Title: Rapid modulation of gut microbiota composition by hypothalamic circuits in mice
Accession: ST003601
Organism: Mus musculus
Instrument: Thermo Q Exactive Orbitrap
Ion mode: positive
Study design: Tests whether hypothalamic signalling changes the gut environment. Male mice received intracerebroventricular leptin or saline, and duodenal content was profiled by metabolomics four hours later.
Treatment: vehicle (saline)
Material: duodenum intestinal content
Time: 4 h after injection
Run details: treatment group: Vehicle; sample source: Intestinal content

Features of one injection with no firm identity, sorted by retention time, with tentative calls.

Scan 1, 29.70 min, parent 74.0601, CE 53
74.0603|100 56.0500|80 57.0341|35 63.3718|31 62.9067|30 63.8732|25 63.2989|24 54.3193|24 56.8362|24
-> Composition C3H8NO+; not identified further. The spectrum may be mixed.

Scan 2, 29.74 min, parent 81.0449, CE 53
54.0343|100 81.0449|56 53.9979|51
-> Likely formula C4H4N2 ([M+H]+, ion C4H5N2+). (p = 0.88).
Ranked candidates for C4H4N2 [M+H]+: Pyrimidine, c1cncnc1: 0.15; Pyridazine, c1ccnnc1: 0.07; Pyrazine, c1cnccn1: 0.07; other: 0.71
Fragment ions: 54.0343 C3H4N+; 81.0449 precursor

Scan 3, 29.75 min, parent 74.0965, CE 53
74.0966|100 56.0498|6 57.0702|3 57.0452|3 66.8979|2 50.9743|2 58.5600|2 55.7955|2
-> Tentative composition C4H12N+.

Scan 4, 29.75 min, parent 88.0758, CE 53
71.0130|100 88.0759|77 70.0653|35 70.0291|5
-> Likely formula C4H9NO ([M+H]+, ion C4H10NO+). The spectrum may be mixed.

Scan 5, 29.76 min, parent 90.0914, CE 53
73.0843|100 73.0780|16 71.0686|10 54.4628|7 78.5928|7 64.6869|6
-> Composition C4H12NO+; not identified further. Some main peaks are unassigned, so the spectrum may be mixed.

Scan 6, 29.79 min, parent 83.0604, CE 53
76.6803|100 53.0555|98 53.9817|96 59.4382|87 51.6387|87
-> Composition C4H7N2+; not identified further. This scan alone may not settle the call. Some main peaks are unassigned, so the spectrum may be mixed.

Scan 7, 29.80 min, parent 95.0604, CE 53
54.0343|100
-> Composition C5H7N2+; not identified further. (p = 1.00).
Fragment ions: 54.0343 C3H4N+

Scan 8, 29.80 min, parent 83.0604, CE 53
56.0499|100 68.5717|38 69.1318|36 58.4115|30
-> Composition C4H7N2+; not identified further. This scan alone may not settle the call. Some main peaks are unassigned, so the spectrum may be mixed.
